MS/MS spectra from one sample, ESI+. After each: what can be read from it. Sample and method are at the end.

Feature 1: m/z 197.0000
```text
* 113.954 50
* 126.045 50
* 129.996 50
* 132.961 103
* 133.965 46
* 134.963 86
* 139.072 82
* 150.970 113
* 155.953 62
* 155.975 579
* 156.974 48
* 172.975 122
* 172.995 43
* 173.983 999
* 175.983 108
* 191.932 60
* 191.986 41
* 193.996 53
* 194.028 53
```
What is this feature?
Likely inorganic or metal-containing ion. Estimated probability 0.80. Elutes at 147 s.

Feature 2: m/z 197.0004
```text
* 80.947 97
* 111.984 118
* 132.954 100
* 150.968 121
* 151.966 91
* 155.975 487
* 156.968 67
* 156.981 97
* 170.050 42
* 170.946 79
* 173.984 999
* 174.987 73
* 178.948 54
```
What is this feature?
Likely inorganic or metal-containing ion. Estimated probability 0.80. Elutes at 146 s.

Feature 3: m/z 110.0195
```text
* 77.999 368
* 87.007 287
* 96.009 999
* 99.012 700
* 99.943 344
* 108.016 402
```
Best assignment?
Probably not a sample metabolite as such: magnesium adduct ion, MgC2H7O2Na+. A better scan would help confirm this. Estimated probability 0.76. Elutes at 144 s.

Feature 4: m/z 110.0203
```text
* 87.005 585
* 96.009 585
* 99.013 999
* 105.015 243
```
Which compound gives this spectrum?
Probably not a sample metabolite as such: magnesium adduct ion, MgC2H4N3O+. A better scan would help confirm this. Estimated probability 0.90. Elutes at 146 s.

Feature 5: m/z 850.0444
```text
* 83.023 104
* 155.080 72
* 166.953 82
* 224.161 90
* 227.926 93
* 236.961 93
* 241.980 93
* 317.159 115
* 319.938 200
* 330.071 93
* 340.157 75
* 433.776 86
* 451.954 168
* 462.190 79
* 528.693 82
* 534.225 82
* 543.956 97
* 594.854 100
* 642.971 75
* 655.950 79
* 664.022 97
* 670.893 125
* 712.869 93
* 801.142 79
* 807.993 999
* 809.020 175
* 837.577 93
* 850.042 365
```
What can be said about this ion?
Neutral losses: C3H6 to 807.993. No confident formula. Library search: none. Elutes at 140 s.

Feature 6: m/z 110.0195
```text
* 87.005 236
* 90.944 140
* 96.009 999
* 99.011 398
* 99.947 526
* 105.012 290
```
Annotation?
Probably not a sample metabolite as such: magnesium adduct ion, MgC2H7O2Na+. A better scan would help confirm this. Estimated probability 0.71. Elutes at 133 s.

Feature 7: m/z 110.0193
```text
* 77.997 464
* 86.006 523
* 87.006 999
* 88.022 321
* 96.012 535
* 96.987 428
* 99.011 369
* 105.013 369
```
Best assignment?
Probably not a sample metabolite as such: magnesium adduct ion, MgC2H7O2Na+. A better scan would help confirm this. Estimated probability 0.77. Elutes at 137 s.

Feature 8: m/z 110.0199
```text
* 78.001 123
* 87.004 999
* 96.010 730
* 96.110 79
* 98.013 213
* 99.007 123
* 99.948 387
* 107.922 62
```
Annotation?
Probably not a sample metabolite as such: magnesium adduct ion, MgC2H7O2Na+. A better scan would help confirm this. Estimated probability 0.75. Elutes at 134 s.

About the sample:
MS platform: maXis
Run type: blank
Title: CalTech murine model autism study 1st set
